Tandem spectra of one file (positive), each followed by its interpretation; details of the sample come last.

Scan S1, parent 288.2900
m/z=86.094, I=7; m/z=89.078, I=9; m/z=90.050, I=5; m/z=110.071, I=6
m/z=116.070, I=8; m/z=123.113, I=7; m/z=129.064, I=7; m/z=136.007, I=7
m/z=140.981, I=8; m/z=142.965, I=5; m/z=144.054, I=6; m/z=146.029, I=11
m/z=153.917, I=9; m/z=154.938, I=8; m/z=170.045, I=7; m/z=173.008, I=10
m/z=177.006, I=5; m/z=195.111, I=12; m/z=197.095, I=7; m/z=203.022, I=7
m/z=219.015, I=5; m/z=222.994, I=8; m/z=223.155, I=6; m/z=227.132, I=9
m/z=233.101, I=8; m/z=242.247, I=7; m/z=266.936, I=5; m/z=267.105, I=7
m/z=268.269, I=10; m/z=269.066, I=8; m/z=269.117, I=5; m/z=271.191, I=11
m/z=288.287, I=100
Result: Tentative composition C17H38NO2+. It comes off at 3.6 min.

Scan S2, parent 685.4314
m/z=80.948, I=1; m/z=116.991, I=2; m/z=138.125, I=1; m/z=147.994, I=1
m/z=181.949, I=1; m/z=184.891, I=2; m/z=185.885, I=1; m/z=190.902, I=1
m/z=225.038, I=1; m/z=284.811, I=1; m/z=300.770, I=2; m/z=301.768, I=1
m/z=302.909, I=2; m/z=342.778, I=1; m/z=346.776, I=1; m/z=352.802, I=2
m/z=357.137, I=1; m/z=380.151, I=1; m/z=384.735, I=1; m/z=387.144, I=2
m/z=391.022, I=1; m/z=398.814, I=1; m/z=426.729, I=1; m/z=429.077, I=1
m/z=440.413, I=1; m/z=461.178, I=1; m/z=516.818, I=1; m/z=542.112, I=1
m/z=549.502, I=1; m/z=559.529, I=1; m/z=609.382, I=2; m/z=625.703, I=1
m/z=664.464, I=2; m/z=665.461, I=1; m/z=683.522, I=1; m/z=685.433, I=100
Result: Tentative composition C42H63NaO4P+. Another ion of the same compound would help confirm this. It comes off at 8.6 min.

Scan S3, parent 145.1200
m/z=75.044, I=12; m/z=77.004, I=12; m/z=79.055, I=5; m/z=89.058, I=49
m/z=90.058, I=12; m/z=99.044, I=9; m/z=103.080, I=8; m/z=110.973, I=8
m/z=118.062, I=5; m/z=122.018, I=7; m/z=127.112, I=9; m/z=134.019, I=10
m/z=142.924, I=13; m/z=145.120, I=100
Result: Precursor loses C4H8 to 89.058. By mass alone: 89.058 C4H9O2+. It comes off at 3.5 min.

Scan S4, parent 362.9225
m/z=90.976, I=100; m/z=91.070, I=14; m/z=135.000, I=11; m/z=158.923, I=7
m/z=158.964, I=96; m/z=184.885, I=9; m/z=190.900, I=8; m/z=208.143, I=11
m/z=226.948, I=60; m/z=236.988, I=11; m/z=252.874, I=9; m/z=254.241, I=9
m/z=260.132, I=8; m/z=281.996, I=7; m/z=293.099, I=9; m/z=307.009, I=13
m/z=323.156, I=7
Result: Reads as inorganic or metal-containing ion. It comes off at 9.9 min.

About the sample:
Mass spectrometer: maXis
Run type: blank
Method: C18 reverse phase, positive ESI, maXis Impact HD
Dataset: HMP cultures full set
